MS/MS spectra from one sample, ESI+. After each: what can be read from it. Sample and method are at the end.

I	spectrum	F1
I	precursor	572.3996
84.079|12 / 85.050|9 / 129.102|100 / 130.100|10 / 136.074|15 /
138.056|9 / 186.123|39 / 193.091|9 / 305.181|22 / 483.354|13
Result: Ion formula probably C28H54N5O7+. A better scan would help confirm this. Estimated probability 0.76. RT = 348 s.
Annotated peaks: 129.102: C6H13N2O+ | 136.074: C6H8N4+• | 186.123: C8H16N3O2+ | 305.181: C12H25N4O5+

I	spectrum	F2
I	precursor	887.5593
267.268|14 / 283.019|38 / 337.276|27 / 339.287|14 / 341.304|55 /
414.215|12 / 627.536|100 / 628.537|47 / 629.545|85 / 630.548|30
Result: Ion formula probably C47H84O13P+. A better scan would help confirm this. RT = 386 s

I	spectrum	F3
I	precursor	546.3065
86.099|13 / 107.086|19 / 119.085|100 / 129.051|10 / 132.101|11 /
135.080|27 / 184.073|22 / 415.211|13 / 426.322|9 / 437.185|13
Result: By mass alone: 135.080 C9H11O+, 119.085 C9H11+, 107.086 C8H11+. RT = 370 s

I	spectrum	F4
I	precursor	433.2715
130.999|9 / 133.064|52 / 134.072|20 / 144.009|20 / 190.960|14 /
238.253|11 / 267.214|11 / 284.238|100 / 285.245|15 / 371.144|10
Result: Unknown. RT = 400 s

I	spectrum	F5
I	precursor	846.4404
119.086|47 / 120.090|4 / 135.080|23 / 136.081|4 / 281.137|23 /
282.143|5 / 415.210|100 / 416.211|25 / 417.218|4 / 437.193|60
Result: [2M+NH4]+ of C24H30O6; a weak lead is Austinoneol, C=C1C2(C)CC3=C(C)C4(C=CC(=O)OC4(C)C)CCC3(C)C1(C(=O)OC)C(=O)C2O or something close to it. This ion alone may not settle the call. Estimated probability 0.52. RT = 364 s.
Annotated peaks: 135.080: C9H11O+ | 281.137: C15H21O5+ | 415.210: C24H31O6+ | 417.218: C31H29O+ | 437.193: C26H29O6+

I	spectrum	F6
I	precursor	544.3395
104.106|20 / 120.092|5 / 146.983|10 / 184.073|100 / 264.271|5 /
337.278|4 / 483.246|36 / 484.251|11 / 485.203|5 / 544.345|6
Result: Tentatively the lipid LPC 20:4 (C28H50NO7P, [M+H]+). Estimated probability 0.58. RT = 393 s.
Annotated peaks: 146.983: C4H4O4P+ | 544.345: precursor

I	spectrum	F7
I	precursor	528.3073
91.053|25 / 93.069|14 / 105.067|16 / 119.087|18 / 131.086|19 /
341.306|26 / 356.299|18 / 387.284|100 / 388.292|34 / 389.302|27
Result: Composition C27H47NO7P+; not identified further. RT = 398 s

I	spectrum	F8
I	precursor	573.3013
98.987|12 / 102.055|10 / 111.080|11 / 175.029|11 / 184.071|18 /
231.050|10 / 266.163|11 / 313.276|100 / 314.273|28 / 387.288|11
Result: Ion formula probably C25H50O12P+. A better scan would help confirm this. RT = 391 s

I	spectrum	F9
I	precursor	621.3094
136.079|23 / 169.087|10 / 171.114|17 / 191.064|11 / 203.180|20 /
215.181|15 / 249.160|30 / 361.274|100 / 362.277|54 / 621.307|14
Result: Unassigned. RT = 374 s

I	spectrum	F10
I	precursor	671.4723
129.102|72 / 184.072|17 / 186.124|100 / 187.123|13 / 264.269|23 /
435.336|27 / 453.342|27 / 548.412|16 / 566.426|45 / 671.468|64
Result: Likely formula C33H62N6O8 ([M+H]+, ion C33H63N6O8+). Estimated probability 0.77. RT = 361 s.
Annotated peaks: 129.102: C6H13N2O+ | 187.123: C12H15N2+ | 566.426: C30H56N5O5+ loss of C3H7NO3 | 671.468: precursor

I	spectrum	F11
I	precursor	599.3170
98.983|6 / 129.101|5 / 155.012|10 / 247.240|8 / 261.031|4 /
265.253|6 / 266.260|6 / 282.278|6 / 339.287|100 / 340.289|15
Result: Composition C27H52O12P+; not identified further. RT = 400 s

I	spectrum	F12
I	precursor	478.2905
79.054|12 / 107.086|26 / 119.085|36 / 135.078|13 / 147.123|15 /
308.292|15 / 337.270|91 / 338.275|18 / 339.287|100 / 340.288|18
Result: Probably LPE 18:2, C23H44NO7P, as [M+H]+. Estimated probability 0.74. RT = 366 s.
Annotated peaks: 79.054: C6H7+ | 107.086: C8H11+ | 119.085: C9H11+ | 339.287: C21H39O3+ loss of C2H6NO4P

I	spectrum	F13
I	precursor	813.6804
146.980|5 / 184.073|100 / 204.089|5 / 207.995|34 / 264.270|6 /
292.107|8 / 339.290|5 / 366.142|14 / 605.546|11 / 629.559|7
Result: Probably SM 42:2;O2, C47H93N2O6P, as [M+H]+. Estimated probability 0.74. RT = 351 s.
Annotated peaks: 629.559: C38H78O4P+ loss of C9H16N2O2

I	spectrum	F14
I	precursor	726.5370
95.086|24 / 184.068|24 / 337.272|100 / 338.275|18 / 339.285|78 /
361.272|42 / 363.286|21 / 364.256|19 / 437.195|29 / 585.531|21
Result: Tentatively the lipid PE O-34:1 (C39H78NO7P, [M+Na]+). This ion alone may not settle the call. Estimated probability 0.52. RT = 384 s.
Annotated peaks: 337.272: C21H37O3+ | 339.285: C19H40NaO3+ | 361.272: C23H37O3+ | 363.286: C21H40NaO3+

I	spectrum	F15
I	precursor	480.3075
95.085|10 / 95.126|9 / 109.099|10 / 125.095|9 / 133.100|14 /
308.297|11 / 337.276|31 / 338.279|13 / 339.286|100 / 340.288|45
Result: Composition C23H47NO7P+; not identified further. RT = 371 s

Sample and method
Source: Homo sapiens
Instrument: maXis
This injection: clinical group: cystic fibrosis; extract: ethyl acetate and methanol; method: Bruker maXis Impact II, C18 reversed-phase LC-MS/MS; material: sputum
Dataset: Longitudinal CF Sputum Samples
Repository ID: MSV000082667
